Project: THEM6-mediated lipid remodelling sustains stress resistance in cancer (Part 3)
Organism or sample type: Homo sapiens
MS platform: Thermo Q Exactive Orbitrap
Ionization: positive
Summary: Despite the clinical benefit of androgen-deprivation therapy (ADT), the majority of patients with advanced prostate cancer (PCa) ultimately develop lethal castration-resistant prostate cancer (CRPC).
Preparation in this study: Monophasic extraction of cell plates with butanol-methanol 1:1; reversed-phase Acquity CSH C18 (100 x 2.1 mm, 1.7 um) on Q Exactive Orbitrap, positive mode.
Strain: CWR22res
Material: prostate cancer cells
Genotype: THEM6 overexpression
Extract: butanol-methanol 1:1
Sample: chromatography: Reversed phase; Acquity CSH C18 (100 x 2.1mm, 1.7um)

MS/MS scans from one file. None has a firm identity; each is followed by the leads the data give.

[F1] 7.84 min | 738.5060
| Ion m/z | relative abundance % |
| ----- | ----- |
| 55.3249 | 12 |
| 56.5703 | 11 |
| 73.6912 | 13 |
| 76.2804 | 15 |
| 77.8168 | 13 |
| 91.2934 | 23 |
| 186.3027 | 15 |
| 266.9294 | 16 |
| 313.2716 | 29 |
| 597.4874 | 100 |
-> The ion is C41H73NO8P+. Estimated probability 0.96.
Assigned peaks: 597.4874 C39H65O4+; 313.2716 C19H37O3+

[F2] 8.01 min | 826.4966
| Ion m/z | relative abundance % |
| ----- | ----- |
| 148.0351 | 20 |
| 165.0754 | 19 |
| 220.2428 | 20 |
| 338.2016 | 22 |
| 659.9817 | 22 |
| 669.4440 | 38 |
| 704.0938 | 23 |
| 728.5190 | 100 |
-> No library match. Formula: undetermined. Precursor loses H3PO4 to 728.5190.

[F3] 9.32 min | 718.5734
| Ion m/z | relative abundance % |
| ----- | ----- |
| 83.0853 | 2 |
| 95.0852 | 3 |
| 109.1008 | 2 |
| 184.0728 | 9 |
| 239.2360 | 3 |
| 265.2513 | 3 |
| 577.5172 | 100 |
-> The ion is C40H81NO7P+. Likely class: Glycerophospholipids. A better scan would help confirm this. Estimated probability 0.94.
Assigned peaks: 577.5172 C37H69O4+; 184.0728 C5H15NO4P+

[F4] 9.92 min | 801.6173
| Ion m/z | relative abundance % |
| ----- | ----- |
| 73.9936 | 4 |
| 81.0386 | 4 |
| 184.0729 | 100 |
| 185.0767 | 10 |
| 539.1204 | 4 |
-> Best ion formula, uncertain: C45H87NO8P+.

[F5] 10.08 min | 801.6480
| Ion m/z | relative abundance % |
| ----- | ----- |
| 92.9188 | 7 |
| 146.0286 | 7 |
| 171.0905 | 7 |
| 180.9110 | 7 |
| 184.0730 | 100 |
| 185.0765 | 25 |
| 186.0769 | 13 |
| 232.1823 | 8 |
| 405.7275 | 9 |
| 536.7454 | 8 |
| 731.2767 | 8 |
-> Tentatively the lipid PC O-35:1 (C43H86NO7P, [M+CH3CN+H]+). This ion alone may not settle the call. Estimated probability 0.54.
Assigned peaks: 184.0730 C5H15NO4P+; 171.0905 C11H11N2+

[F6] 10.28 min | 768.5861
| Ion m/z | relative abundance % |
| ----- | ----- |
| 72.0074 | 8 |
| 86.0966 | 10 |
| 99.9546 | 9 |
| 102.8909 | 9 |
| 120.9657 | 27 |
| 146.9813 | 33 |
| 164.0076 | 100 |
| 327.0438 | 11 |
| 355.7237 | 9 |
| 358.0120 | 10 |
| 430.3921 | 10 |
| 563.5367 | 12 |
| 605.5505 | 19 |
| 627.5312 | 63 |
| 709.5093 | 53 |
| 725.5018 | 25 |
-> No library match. Formula: undetermined. Precursor loses C3H9N to 709.5093.

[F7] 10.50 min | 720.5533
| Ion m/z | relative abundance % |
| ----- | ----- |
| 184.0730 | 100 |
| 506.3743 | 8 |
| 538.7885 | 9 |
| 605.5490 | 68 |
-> C39H79NO8P+; most likely C39H78NO8P as [M+H]+. No structure assigned. Likely class: Glycerophospholipids. Estimated probability 0.89.
Assigned peaks: 184.0730 C5H15NO4P+

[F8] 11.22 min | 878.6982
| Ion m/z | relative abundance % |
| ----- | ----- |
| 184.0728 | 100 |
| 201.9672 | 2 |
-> C52H97NO7P+; most likely C52H96NO7P as [M+H]+. No structure assigned. Likely class: Glycerophospholipids. Estimated probability 0.81.
Assigned peaks: 184.0728 C5H15NO4P+

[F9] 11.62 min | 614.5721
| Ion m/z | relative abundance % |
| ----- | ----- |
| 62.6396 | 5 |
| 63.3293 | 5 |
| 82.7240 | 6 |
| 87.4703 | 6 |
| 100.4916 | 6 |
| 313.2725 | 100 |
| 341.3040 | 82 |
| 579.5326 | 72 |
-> Best ion formula, uncertain: C37H76NO5+.
Assigned peaks: 579.5326 C37H71O4+ loss of H2O + NH3; 341.3040 C21H41O3+; 313.2725 C19H37O3+

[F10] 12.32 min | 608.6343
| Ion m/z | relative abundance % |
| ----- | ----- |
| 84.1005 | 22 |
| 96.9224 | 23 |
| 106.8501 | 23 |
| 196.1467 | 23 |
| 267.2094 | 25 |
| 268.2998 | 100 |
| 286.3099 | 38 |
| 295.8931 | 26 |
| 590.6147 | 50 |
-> Best ion formula, uncertain: C40H82NO2+.

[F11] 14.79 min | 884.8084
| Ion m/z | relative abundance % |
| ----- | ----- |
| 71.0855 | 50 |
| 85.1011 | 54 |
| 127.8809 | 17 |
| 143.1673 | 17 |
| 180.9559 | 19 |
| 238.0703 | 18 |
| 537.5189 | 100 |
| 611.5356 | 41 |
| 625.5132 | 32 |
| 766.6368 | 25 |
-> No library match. Formula: undetermined.

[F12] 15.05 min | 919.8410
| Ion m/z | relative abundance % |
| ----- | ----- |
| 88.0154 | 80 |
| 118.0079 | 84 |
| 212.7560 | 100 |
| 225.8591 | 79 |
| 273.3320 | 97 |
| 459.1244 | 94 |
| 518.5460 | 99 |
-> Best ion formula, uncertain: C57H111N2O6+. This ion alone may not settle the call. Some main peaks are unassigned, so the spectrum may be mixed.

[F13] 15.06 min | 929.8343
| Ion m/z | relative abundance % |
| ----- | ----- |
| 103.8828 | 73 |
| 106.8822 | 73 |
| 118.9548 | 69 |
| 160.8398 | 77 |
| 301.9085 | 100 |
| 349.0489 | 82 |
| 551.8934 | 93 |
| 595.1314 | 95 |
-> The ion is C59H110NO6+. The selected precursor is its M+1 isotope peak.

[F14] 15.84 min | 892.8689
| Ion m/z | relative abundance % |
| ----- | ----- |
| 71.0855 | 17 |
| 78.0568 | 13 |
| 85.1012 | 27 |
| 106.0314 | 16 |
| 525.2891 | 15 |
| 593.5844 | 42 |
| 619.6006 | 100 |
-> Best ion formula, uncertain: C57H114NO5+.
Assigned peaks: 619.6006 C41H79O3+; 593.5844 C39H77O3+; 85.1012 C6H13+; 71.0855 C5H11+

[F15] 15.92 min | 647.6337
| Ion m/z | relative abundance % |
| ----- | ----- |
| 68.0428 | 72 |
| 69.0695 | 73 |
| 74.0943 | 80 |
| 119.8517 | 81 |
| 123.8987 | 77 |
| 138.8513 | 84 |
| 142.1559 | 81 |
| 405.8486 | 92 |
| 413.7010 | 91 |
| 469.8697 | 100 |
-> Likely inorganic or metal-containing ion. Estimated probability 0.65.

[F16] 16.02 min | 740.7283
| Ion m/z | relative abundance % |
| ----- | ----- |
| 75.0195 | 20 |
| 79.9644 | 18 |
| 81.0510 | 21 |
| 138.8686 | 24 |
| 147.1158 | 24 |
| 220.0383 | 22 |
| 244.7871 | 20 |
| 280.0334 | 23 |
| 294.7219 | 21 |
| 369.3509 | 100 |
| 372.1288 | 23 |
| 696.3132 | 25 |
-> The ion is C50H94NO2+. Some main peaks are unassigned, so the spectrum may be mixed.

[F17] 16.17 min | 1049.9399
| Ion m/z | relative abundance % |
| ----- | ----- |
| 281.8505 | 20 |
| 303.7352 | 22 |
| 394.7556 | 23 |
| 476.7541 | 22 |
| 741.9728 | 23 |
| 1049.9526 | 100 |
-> Best ion formula, uncertain: C67H126NaO6+. This ion alone may not settle the call. Some main peaks are unassigned, so the spectrum may be mixed.

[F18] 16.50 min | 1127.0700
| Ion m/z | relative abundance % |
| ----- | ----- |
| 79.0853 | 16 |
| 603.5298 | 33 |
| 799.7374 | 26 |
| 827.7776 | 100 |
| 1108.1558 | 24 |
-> Best ion formula, uncertain: C73H140NO6+.
